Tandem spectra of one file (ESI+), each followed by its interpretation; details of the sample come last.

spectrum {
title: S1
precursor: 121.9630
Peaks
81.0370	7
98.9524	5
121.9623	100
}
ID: Reads as inorganic or metal-containing ion. A better scan would help confirm this. Observed at 14.6 min.

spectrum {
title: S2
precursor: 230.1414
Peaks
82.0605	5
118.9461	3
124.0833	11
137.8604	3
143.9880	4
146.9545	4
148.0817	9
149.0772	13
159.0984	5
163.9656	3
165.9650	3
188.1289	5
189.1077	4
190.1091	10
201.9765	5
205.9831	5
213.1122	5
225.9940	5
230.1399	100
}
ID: Composition C12H16N5+; not identified further. A better scan would help confirm this. Observed at 14.6 min.

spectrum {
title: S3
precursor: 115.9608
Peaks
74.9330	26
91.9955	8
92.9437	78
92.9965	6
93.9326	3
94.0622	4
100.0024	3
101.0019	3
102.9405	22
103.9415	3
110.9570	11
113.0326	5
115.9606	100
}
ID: Reads as inorganic or metal-containing ion. Observed at 14.7 min.

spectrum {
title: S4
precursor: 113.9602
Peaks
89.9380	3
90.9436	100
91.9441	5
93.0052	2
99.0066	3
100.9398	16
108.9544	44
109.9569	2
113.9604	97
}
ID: Reads as inorganic or metal-containing ion. Observed at 14.9 min.

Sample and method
Sample origin: Citrus sinensis
Mass spectrometer: maXis 4G
Material: leaf
Extract: ethanol (100%)
Dataset: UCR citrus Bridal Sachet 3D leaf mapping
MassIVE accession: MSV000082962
